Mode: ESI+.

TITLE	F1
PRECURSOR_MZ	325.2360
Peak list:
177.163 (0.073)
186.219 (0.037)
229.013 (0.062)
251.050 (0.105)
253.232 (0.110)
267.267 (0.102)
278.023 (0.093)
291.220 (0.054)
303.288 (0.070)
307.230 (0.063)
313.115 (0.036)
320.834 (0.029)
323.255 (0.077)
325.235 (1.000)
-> Best ion formula, uncertain: C17H34NaO4+. A better scan would help confirm this. RT 390 s.

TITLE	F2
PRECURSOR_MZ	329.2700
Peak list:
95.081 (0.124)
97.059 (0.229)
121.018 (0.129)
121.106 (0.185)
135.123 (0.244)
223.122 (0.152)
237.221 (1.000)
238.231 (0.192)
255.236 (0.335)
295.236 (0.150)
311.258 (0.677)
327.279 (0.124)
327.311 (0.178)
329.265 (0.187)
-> A weak lead: MG 16:1, C19H36O4, [M+H]+. RT 399 s.

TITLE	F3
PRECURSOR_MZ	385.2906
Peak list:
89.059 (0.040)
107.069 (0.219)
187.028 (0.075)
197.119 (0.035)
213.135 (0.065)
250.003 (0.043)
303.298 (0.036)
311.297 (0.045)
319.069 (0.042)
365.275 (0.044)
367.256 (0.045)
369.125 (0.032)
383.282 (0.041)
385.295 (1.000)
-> The ion is C20H42NaO5+. This ion alone may not settle the call. RT 399 s.

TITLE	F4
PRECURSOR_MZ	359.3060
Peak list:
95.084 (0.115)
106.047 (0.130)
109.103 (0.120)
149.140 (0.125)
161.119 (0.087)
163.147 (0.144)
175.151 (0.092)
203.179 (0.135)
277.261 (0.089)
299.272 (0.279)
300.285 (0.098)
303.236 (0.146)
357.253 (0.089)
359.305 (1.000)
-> Best ion formula, uncertain: C23H39N2O+. RT 406 s.

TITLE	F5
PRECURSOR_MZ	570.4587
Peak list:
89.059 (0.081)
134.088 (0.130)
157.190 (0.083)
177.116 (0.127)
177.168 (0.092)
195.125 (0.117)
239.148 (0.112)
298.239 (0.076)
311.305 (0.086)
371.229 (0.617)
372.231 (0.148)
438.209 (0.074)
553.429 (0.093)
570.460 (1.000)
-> The ion is C29H64NO9+. Class: Organooxygen compounds. A better scan would help confirm this. (p = 0.93). RT 409 s.
Peak formulas, by exact mass: 570.460 = precursor; 553.429 = C29H61O9+ (NH3 lost); 371.229 = C16H35O9+; 298.239 = C17H32NO3+; 239.148 = C10H23O6+; 195.125 = C11H17NO2+•; 177.116 = C11H15NO+•; 89.059 = C4H9O2+

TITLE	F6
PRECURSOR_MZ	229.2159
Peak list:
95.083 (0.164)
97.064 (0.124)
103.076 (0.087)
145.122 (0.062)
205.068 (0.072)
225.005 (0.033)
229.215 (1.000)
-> C14H29O2+; most likely C14H28O2 as [M+H]+. No structure assigned. Class: Fatty Acyls. (p = 0.96). RT 416 s.
Chance of each structure for C14H28O2 [M+H]+: 30% Dodecyl acetate, CCCCCCCCCCCCOC(C)=O; 5% Myristic acid, CCCCCCCCCCCCCC(=O)O; 65% not listed
Peak formulas, by exact mass: 229.215 = precursor; 145.122 = C8H17O2+ (C6H12 lost); 103.076 = C5H11O2+; 97.064 = C6H9O+

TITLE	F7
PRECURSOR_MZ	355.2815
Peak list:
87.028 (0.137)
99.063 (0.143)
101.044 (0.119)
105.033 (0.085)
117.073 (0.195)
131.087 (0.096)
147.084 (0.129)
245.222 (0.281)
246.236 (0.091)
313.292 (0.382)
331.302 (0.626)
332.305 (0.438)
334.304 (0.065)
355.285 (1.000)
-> Best ion formula, uncertain: C21H39O4+. A better scan would help confirm this. Much of the strong signal is not assigned to this ion. RT 420 s.

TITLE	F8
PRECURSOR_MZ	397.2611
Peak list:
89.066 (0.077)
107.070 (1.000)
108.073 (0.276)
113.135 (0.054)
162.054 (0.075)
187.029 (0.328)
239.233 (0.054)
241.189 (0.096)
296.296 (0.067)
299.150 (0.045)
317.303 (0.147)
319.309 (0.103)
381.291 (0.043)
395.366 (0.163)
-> C19H41O6S+; most likely C19H40O6S as [M+H]+. No structure assigned. This ion alone may not settle the call. (p = 0.88). RT 420 s.
Peak formulas, by exact mass: 317.303 = C19H41O3+ (SO3 lost); 299.150 = C12H27O6S+ (C7H14 lost); 107.070 = C4H11O3+

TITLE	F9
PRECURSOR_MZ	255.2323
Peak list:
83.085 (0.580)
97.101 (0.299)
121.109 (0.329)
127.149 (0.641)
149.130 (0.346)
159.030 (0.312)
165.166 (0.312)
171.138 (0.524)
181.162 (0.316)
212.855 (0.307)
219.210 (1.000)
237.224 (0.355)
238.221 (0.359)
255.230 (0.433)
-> C16H31O2+; most likely C16H30O2 as [M+H]+. No structure assigned. RT 425 s.

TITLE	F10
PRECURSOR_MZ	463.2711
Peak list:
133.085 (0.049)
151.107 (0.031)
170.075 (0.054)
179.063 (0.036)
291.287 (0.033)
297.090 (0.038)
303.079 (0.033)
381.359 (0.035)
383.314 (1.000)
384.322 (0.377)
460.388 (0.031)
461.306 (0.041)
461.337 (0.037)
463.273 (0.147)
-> [M+Na]+ of C21H44O7S; a weak lead is 2-[2-(2-pentadecoxyethoxy)ethoxy]ethyl hydrogen sulfate, CCCCCCCCCCCCCCCOCCOCCOCCOS(=O)(=O)O or something close to it. (p = 0.53). RT 425 s.
Chance of each structure for C21H44O7S [M+Na]+: 53% 2-[2-(2-pentadecoxyethoxy)ethoxy]ethyl hydrogen sulfate, CCCCCCCCCCCCCCCOCCOCCOCCOS(=O)(=O)O; 47% not listed
Peak formulas, by exact mass: 463.273 = precursor; 383.314 = C21H44NaO4+ (SO3 lost); 133.085 = C6H13O3+

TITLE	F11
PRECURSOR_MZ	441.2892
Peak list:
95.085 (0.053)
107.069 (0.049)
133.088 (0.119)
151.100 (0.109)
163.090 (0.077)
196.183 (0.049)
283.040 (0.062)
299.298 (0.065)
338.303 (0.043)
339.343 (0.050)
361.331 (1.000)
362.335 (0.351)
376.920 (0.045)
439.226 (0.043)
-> Best ion formula, uncertain: C21H45O7S+. A better scan would help confirm this. (p = 0.73). RT 426 s.
Chance of each structure for C21H44O7S [M+H]+: 30% 2-[2-(2-pentadecoxyethoxy)ethoxy]ethyl hydrogen sulfate, CCCCCCCCCCCCCCCOCCOCCOCCOS(=O)(=O)O; 70% not listed
Peak formulas, by exact mass: 361.331 = C21H45O4+ (SO3 lost); 107.069 = C4H11O3+; 95.085 = C7H11+

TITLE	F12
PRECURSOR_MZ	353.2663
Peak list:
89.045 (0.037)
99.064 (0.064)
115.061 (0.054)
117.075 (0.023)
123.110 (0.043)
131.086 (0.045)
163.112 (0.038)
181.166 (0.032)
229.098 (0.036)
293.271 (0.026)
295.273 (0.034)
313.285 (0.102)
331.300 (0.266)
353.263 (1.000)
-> Best ion formula, uncertain: C19H38NaO4+. This ion alone may not settle the call. RT 427 s.

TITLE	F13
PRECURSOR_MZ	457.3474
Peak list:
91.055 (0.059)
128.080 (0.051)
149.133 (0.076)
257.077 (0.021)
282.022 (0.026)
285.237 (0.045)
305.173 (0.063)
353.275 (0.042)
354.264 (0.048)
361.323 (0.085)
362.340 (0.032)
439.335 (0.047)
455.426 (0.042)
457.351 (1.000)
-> Losses from the precursor: H2O to 439.335. Low-mass fragments fit 149.133 C11H17+, 91.055 C7H7+. RT 430 s.

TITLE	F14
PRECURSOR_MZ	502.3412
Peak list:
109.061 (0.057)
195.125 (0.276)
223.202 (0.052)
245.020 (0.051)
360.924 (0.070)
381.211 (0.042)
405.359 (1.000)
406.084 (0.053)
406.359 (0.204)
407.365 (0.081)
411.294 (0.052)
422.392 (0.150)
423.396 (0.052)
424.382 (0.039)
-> Best ion formula, uncertain: C23H52NO8S+. (p = 0.79). RT 431 s.
Peak formulas, by exact mass: 411.294 = C20H43O8+ (C3H9NS lost); 405.359 = C23H49O5+ (H3NO3S lost); 195.125 = C11H17NO2+•

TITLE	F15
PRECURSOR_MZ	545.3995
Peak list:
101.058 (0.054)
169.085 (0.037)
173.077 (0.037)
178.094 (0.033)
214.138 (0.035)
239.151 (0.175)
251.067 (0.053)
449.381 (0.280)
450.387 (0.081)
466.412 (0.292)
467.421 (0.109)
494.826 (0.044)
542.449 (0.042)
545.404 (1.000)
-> Best ion formula, uncertain: C28H58NaO8+. This ion alone may not settle the call. RT 434 s.

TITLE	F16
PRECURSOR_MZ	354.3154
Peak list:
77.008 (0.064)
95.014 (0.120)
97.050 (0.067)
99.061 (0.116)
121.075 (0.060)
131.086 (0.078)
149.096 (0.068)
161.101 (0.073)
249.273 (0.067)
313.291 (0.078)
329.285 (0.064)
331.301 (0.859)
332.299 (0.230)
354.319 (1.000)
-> Low-mass fragments fit 131.086 C10H11+, 97.050 C3H5N4+. RT 441 s.

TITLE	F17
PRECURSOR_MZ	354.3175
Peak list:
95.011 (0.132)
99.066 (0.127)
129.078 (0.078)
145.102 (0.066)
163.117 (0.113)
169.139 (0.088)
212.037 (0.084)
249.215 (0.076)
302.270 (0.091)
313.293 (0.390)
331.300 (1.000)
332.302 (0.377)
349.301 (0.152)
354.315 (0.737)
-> Low-mass fragments fit 145.102 C11H13+, 99.066 C3H7N4+. RT 443 s.

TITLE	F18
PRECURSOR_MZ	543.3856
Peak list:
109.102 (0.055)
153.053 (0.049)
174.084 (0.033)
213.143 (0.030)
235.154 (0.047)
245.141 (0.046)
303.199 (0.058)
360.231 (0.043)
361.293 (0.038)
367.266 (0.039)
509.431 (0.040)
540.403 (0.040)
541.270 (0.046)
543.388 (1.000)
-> The ion is C28H56NaO8+. This ion alone may not settle the call. RT 450 s.

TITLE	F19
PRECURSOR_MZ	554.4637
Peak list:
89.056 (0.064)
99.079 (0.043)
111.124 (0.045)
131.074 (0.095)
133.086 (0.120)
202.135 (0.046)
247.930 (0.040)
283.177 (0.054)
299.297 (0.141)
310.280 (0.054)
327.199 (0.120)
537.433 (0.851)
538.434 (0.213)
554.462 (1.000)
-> Best ion formula, uncertain: C29H64NO8+. This ion alone may not settle the call. (p = 0.87). RT 450 s.
Peak formulas, by exact mass: 554.462 = precursor; 537.433 = C29H61O8+ (NH3 lost); 327.199 = C14H31O8+

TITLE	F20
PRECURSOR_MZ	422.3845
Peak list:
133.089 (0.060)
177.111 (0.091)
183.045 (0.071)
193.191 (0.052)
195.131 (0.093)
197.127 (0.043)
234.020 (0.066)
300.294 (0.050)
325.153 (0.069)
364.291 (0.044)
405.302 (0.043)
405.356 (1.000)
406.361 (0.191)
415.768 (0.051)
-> C23H52NO5+; most likely C23H48O5 as [M+NH4]+. No structure assigned. A better scan would help confirm this. (p = 0.70). RT 455 s.
Chance of each structure for C23H48O5 [M+NH4]+: 24% 2-[2-[2-(2-pentadecoxyethoxy)ethoxy]ethoxy]ethanol, CCCCCCCCCCCCCCCOCCOCCOCCOCCO; 76% not listed
Peak formulas, by exact mass: 405.356 = C23H49O5+ (NH3 lost)

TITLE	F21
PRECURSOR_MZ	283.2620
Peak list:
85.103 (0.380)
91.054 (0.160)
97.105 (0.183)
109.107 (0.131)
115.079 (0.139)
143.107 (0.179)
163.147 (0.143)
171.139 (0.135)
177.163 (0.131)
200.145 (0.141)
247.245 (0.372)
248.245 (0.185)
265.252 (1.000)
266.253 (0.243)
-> C18H35O2+; most likely C18H34O2 as [M+H]+. No structure assigned. Much of the strong signal is not assigned to this ion. RT 457 s.

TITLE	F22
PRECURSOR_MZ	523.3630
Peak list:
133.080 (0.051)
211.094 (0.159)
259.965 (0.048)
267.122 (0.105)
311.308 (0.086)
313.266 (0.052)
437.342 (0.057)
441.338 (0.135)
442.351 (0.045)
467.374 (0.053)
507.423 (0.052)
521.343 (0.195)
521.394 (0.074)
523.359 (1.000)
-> Best ion formula, uncertain: C28H52NaO7+. A better scan would help confirm this. RT 459 s.

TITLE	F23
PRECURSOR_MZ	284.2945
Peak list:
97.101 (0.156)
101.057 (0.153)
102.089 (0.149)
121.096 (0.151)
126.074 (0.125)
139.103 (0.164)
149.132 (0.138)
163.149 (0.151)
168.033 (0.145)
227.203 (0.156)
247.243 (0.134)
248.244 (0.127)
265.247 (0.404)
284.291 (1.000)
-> Low-mass fragments fit 97.101 C7H13+. RT 462 s.

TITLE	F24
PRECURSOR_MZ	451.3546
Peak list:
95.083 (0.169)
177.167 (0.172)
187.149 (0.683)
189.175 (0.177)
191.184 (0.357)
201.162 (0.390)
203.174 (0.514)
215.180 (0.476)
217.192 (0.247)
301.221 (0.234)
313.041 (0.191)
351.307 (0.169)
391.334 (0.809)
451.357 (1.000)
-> Best ion formula, uncertain: C31H47O2+. RT 474 s.

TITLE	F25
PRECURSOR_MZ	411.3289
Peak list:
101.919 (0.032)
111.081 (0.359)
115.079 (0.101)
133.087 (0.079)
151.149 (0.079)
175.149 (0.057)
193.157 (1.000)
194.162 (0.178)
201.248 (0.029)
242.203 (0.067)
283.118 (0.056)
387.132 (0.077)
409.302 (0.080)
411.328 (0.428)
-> Low-mass fragments fit 151.149 C11H19+, 111.081 C7H11O+. RT 476 s.

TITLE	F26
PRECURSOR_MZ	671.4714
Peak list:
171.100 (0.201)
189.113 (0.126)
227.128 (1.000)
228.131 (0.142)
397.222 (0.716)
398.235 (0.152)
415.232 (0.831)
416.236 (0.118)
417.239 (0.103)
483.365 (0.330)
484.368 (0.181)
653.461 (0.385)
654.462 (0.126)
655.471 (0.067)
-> Best ion formula, uncertain: C37H67O10+. RT 484 s.
Peak formulas, by exact mass: 653.461 = C37H65O9+ (H2O lost); 483.365 = C28H51O6+; 415.232 = C21H35O8+; 397.222 = C21H33O7+; 227.128 = C12H19O4+; 189.113 = C9H17O4+; 171.100 = C9H15O3+

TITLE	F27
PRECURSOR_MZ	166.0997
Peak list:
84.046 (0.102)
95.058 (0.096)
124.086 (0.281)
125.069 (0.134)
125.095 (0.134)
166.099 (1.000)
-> Best ion formula, uncertain: C6H17NO2P+. A better scan would help confirm this. RT 497 s.

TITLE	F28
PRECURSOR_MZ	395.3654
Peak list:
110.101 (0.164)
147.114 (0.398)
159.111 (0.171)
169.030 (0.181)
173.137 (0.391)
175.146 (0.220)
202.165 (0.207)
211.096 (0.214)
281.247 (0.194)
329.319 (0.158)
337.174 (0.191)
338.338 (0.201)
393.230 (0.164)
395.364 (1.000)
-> The ion is C29H47+. A better scan would help confirm this. Much of the strong signal is not assigned to this ion. RT 498 s.

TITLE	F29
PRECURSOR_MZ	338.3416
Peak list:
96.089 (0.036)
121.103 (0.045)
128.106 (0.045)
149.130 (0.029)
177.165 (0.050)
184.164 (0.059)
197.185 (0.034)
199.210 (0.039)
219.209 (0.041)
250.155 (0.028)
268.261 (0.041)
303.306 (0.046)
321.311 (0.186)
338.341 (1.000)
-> The ion is C22H44NO+. RT 499 s.

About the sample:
Sample origin: Homo sapiens
MS platform: maXis
Preparation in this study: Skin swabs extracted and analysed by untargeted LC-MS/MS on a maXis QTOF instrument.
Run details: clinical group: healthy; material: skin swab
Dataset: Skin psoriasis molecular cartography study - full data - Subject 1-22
Keywords: Skin, Psoriasis
Accession: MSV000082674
